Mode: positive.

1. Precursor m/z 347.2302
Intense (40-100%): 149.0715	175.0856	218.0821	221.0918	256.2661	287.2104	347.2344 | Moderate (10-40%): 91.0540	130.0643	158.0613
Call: Mass differences fit C2H4O2 to 287.2104. Fragments with one fitting formula: 130.0643 C9H8N+, 91.0540 C7H7+. Retention time: 5.1 min.

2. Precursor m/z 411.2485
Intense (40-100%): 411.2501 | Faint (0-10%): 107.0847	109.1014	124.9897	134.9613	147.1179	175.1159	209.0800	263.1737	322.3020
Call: Best ion formula, uncertain: C24H36NaO4+. Retention time: 6.3 min.

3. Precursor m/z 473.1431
Intense (40-100%): 473.1463 [C22H27ClN2NaO6+ (precursor)] | Moderate (10-40%): 435.2399 | Faint (0-10%): 135.1172 [C10H15+]	161.1367	196.0642 [C11H13ClO+•]	201.1639 [C15H21+]	217.1583 [C15H21O+]	256.2053 [C18H26N+]	456.3427	465.2514
Call: The ion is C22H27ClN2NaO6+. Another ion of the same compound would help confirm this. Retention time: 5.6 min.

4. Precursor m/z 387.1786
Intense (40-100%): 105.0701 [C8H9+] | Moderate (10-40%): 106.0737	121.0645 [C8H9O+] | Faint (0-10%): 93.0685	103.0538 [C8H7+]	111.0464	122.0683	187.1482
Call: [M+H]+ of C22H26O6; a weak lead is Cc1ccc(C2OC3COC(c4ccc(C)cc4)OC3C(C(O)CO)O2)cc1 or something close to it. Retention time: 5.3 min.
Possible structures for C22H26O6 [M+H]+ (probability): Cc1ccc(C2OC3COC(c4ccc(C)cc4)OC3C(C(O)CO)O2)cc1 0.33; Cc1ccc(C2OCC(C3OC(c4ccc(C)cc4)OC3C(O)CO)O2)cc1 0.05; Cc1ccc(C2OCC(C(O)C(O)C3COC(c4ccc(C)cc4)O3)O2)cc1 0.04; none of these 0.58

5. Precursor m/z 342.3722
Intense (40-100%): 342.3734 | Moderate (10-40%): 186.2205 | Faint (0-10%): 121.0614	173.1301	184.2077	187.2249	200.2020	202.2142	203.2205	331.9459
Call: The ion is C22H48NO+. This scan alone may not settle the call. Retention time: 5.9 min.

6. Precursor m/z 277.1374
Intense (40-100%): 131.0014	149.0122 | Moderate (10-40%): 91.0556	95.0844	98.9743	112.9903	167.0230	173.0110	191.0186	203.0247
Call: Reads as calcium adduct ion (CaC11H27NO2S+). Retention time: 6.8 min.

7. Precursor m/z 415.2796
Intense (40-100%): 415.2812 [C24H40NaO4+ (precursor)] | Moderate (10-40%): 147.1174 [C11H15+]	161.1334	255.2080	273.2196	357.2785 [C24H37O2+ loss of H3NaO2]	358.2801	398.3466 | Faint (0-10%): 135.1164 [C10H15+]	215.1799 [C16H23+]
Call: [M+Na]+ of C24H40O4; probably ChenoDeoxyCholic acid, CC(CCC(=O)O)C1CCC2C3C(O)CC4CC(O)CCC4(C)C3CCC12C or a near isomer. Likely class: Steroids and steroid derivatives. Retention time: 6.8 min.
Possible structures for C24H40O4 [M+Na]+ (probability): Deoxycholic acid, CC(CCC(=O)O)C1CCC2C3CCC4CC(O)CCC4(C)C3CC(O)C12C 0.11; ChenoDeoxyCholic acid, CC(CCC(=O)O)C1CCC2C3C(O)CC4CC(O)CCC4(C)C3CCC12C 0.07; Hyodeoxycholic acid, CC(CCC(=O)O)C1CCC2C3CC(O)C4CC(O)CCC4(C)C3CCC12C 0.06; CC(CCC(=O)O)C1CCC2C1C(C)CC1C2C(O)CC2CC(O)CCC21C 0.05; none of these 0.71

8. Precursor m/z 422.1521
Intense (40-100%): 270.1404 [C16H17FN3+] | Moderate (10-40%): 271.1430	284.1560	344.1745 [C19H23FN3O2+ loss of CH2O2S]	422.1534 [C20H25FN3O4S+ (precursor)] | Faint (0-10%): 201.0827 [C12H10FN2+]	242.1103 [C11H17FN3S+]	252.2681	256.1243 [C15H15FN3+]	342.1611
Call: [M+H]+ of C20H24FN3O4S; a weak lead is CC(C)c1nc(N(C)S(C)(=O)=O)nc(-c2ccc(F)cc2)c1C=CC1OCCO1 or something close to it. Retention time: 6.7 min.

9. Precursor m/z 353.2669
Intense (40-100%): 107.0848 [C8H11+]	109.1003 [C8H13+]	131.0842 [C10H11+]	133.1003 [C10H13+]	135.1176	145.1002 [C11H13+]	149.1315 [C11H17+]	173.1326 [C13H17+]	261.2224 | Moderate (10-40%): 91.0541 [C7H7+]
Call: The ion is C21H37O4+. Retention time: 6.8 min.

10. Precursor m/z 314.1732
Intense (40-100%): 103.0546 [C8H7+]	131.0487 [C9H7O+] | Moderate (10-40%): 132.0500	138.0900 [C8H12NO+]	141.0704 [C11H9+]	161.0606	169.0634 [C12H9O+]	197.0594 [C13H9O2+]	227.0708 [C14H11O3+ loss of C5H13N] | Faint (0-10%): 199.0775
Call: The ion is C19H24NO3+. Likely class: Benzodioxoles. This scan alone may not settle the call. Retention time: 6.7 min.

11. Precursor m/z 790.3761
Intense (40-100%): 105.0700 [C8H9+]	121.0649 [C8H9O+]	267.1221 [C14H19O5+]	387.1808 [C22H27O6+]	409.1620 [C24H25O6+] | Moderate (10-40%): 129.0539 [C6H9O3+]	147.0653 [C6H11O4+]	388.1827	410.1621 | Faint (0-10%): 389.1805 [C18H29O9+]
Call: C44H56NO12+; most likely C22H26O6 as [2M+NH4]+. No structure assigned. Another ion of the same compound would help confirm this. Retention time: 5.4 min.

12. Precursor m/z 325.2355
Intense (40-100%): 93.0698 [C7H9+]	95.0854 [C7H11+]	107.0857 [C8H11+]	109.1013 [C8H13+]	121.1002 [C9H13+]	131.0840	135.1158 [C10H15+]	145.1013 [C11H13+]	215.1775	233.1912
Call: Probably MG 16:3, C19H32O4, as [M+H]+. Retention time: 5.8 min.

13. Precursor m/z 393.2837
Intense (40-100%): 376.2578 [C21H34N3O3+ loss of NH3] | Moderate (10-40%): 293.1959 [C15H25N4O2+]	302.1877 [C19H26O3+•]	377.2637 | Faint (0-10%): 209.1257	275.1652	292.2016 [C16H26N3O2+]	326.3062	373.9716	378.2570
Call: [M+NH4]+ of C21H33N3O3; a weak lead is CC(C)(C)C(=O)Nc1cc(NC(=O)C(C)(C)C)cc(NC(=O)C(C)(C)C)c1 or something close to it. Likely class: Benzene and substituted derivatives. Retention time: 6.0 min.
Possible structures for C21H33N3O3 [M+NH4]+ (probability): CC(C)(C)C(=O)Nc1cc(NC(=O)C(C)(C)C)cc(NC(=O)C(C)(C)C)c1 0.37; N-[3,5-bis(2-methylbutanoylamino)phenyl]-2-methylbutanamide, CCC(C)C(=O)Nc1cc(NC(=O)C(C)CC)cc(NC(=O)C(C)CC)c1 0.05; none of these 0.58

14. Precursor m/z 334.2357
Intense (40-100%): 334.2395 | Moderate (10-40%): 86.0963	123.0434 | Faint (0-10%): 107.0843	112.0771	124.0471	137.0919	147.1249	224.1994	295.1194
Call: Candidate ion formulas, none certain: C20H32NO3+ (score 0.65, explains 56%). If right, neutral C20H31NO3, [M+H]+. Assuming C20H32NO3+: assigned ions: 224.1994 C14H26NO+, 123.0434 C7H7O2+, 107.0843 C8H11+, 86.0963 C5H12N+. Retention time: 6.2 min.

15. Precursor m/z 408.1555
Intense (40-100%): 263.0808 [C16H11N2O2+] | Moderate (10-40%): 264.0851	281.0894	309.0851 [C17H13N2O4+ loss of C5H9NO] | Faint (0-10%): 133.1004	206.0804 [C11H12NO3+]	207.0908 [C14H11N2+]	235.0874	291.0748 [C17H11N2O3+]	339.2172
Call: C22H22N3O5+; most likely C22H21N3O5 as [M+H]+. No structure assigned. Retention time: 5.1 min.
Possible structures for C22H21N3O5 [M+H]+ (probability): CC(C)C(NC(=O)c1cc2c([nH]c3ccccc32)c(-c2ccc(CO)o2)n1)C(=O)O (in silico) 0.23; none of these 0.77

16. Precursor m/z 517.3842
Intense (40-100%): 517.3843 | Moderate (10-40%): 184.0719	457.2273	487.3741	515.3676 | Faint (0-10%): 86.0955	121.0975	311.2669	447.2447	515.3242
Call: Mass differences fit CH2O to 487.3741. Fragments with one fitting formula: 86.0955 C5H12N+. Retention time: 6.5 min.

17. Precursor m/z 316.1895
Intense (40-100%): 135.0437 [C8H7O2+] | Moderate (10-40%): 136.0439	187.0749 [C12H11O2+]	213.0901 [C14H13O2+] | Faint (0-10%): 149.0572	155.0799	194.1519	225.0439	240.0983	313.2151
Call: Best ion formula, uncertain: C19H26NO3+. This scan alone may not settle the call. Retention time: 7.1 min.

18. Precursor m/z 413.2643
Intense (40-100%): 119.0848 [C9H11+]	413.2659 [C24H38NaO4+ (precursor)] | Moderate (10-40%): 107.0861 [C8H11+] | Faint (0-10%): 91.0556	117.0685	120.0880	133.0643	135.0793 [C9H11O+]
Call: [M+Na]+ of C24H38O4; a weak lead is 7alpha-hydroxy-3-oxo-5beta-cholan-24-oate, CC(CCC(=O)O)C1CCC2C3C(O)CC4CC(=O)CCC4(C)C3CCC12C or something close to it. Retention time: 6.2 min.
Possible structures for C24H38O4 [M+Na]+ (probability): 7alpha-hydroxy-3-oxo-5beta-cholan-24-oate, CC(CCC(=O)O)C1CCC2C3C(O)CC4CC(=O)CCC4(C)C3CCC12C 0.26; CC(CCC(=O)O)C1CCC2C3CC(=O)C4CC(O)CCC4(C)C3CCC12C 0.17; Apocholic acid, CC(CCC(=O)O)C1CCC2=C3CCC4CC(O)CCC4(C)C3CC(O)C21C 0.13; 3beta-Hydroxy-11-oxo-5beta-cholan-24-oic Acid, CC(CCC(=O)O)C1CCC2C3CCC4CC(O)CCC4(C)C3C(=O)CC12C 0.07; none of these 0.37

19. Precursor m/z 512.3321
Intense (40-100%): 184.0744 [C12H10NO+] | Faint (0-10%): 86.0960 [C5H12N+]	104.1045	216.0803	247.0961 [C14H15O4+]	347.2361	372.2261	397.2994	461.2025	497.3003
Call: A weak lead: LPC 16:0;O, C24H50NO8P, [M+H]+. This scan alone may not settle the call. Retention time: 6.3 min.

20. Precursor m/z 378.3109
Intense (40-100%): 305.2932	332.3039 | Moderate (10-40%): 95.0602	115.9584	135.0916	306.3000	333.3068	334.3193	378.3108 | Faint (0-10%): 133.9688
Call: Fragments with one fitting formula: 135.0916 C8H11N2+, 95.0602 C5H7N2+. Candidate ion formulas, none certain: C22H40N3O2+ (score 0.32, explains 44%). Retention time: 5.2 min.

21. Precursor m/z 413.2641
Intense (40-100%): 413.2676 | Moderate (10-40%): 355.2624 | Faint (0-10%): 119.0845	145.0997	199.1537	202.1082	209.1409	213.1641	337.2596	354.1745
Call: Best ion formula, uncertain: C24H38NaO4+. Retention time: 6.9 min.

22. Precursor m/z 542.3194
Intense (40-100%): 184.0731 | Moderate (10-40%): 104.1068 [C5H14NO+]	483.2482 [C23H41NaO7P+ loss of C3H9N] | Faint (0-10%): 124.9994	146.9817 [C2H5NaO4P+]	185.0784	337.2737 [C21H37O3+]	484.2534	526.3307	542.3195 [C26H50NNaO7P+ (precursor)]
Call: Best ion formula, uncertain: C26H50NNaO7P+. Likely class: Glycerophospholipids. Retention time: 6.9 min.

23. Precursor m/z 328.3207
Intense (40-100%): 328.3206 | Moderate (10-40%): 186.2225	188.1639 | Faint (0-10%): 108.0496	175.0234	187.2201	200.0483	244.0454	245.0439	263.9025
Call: Best ion formula, uncertain: C20H42NO2+. This scan alone may not settle the call. Retention time: 5.2 min.

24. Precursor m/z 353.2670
Intense (40-100%): 95.0845 [C7H11+]	107.0853 [C8H11+]	109.1012 [C8H13+]	121.0997	135.1172 [C10H15+]	145.1011 [C11H13+]	149.1331	173.1332	261.2220 | Moderate (10-40%): 133.1006 [C10H13+]
Call: The ion is C21H37O4+. Retention time: 5.9 min.

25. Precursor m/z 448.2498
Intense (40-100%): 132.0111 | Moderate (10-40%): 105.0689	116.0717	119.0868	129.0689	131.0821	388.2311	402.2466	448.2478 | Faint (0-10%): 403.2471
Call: Mass differences fit CH2O2 to 402.2466, C2H4O2 to 388.2311. Fragments with one fitting formula: 129.0689 C10H9+, 105.0689 C8H9+. Retention time: 6.4 min.

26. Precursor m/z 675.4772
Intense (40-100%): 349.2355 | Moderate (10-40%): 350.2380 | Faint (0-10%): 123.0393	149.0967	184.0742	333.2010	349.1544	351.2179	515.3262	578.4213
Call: Best ion formula, uncertain: C38H68NaO8+. Retention time: 7.2 min.

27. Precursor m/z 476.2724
Intense (40-100%): 313.2730 [C19H37O3+]	433.2327 [C19H39NaO7P+ loss of C2H5N] | Moderate (10-40%): 165.0901 [C10H13O2+]	195.0054	228.9800	314.2743	353.2702	415.2221 [C19H37NaO6P+ loss of C2H7NO]	434.2361	449.1983
Call: A weak lead: LPE 16:0, C21H44NO7P, [M+Na]+. Retention time: 7.1 min.

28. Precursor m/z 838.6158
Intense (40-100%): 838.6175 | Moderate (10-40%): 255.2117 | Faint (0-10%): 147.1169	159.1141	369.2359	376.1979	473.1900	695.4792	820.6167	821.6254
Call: Fragments with one fitting formula: 147.1169 C11H15+. Retention time: 6.5 min.

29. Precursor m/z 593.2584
Intense (40-100%): 308.1251 [C17H19NNaO3+] | Moderate (10-40%): 309.1260	335.2603 [C24H33N+•] | Faint (0-10%): 98.9835	105.0715	149.1332	155.0131	189.0455	245.1006 [C11H17O6+]	405.1953 [C28H25N2O+]
Call: Best ion formula, uncertain: C34H38N2NaO6+. This scan alone may not settle the call. Retention time: 6.0 min.

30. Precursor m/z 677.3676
Intense (40-100%): 677.3715 [C31H58NaO14+ (precursor)] | Moderate (10-40%): 515.3203 | Faint (0-10%): 203.0539 [C8H11O6+]	347.0987	347.1691 [C16H27O8+]	365.1116	421.1379	515.2651	516.3215	517.3181 [C23H49O12+]
Call: Best ion formula, uncertain: C31H58NaO14+. This scan alone may not settle the call. Retention time: 6.7 min.

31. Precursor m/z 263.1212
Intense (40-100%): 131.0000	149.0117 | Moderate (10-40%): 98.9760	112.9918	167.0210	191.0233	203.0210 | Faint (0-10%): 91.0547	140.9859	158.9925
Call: Fragments with one fitting formula: 91.0547 C7H7+. Retention time: 5.8 min.

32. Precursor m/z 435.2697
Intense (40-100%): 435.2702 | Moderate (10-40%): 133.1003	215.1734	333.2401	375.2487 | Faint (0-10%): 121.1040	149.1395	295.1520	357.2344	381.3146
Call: Best ion formula, uncertain: C23H40NaO6+. Retention time: 6.6 min.

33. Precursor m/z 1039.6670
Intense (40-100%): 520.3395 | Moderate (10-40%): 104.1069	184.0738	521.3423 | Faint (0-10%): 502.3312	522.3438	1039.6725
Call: Best ion formula, uncertain: C52H101N2O14P2+. Some main peaks are unassigned, so the spectrum may be mixed. Retention time: 6.9 min.

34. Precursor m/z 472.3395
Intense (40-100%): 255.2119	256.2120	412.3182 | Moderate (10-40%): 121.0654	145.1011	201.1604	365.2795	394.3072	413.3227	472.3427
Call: The ion is C29H46NO4+. This scan alone may not settle the call. Retention time: 6.7 min.

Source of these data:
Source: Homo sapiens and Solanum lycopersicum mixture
MS platform: maXis
Preparation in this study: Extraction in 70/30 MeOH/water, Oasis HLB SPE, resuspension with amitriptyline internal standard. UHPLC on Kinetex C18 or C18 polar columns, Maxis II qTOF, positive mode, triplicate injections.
Extract: 70/30 methanol/water, SPE Oasis HLB
Serum percent: 20
Material: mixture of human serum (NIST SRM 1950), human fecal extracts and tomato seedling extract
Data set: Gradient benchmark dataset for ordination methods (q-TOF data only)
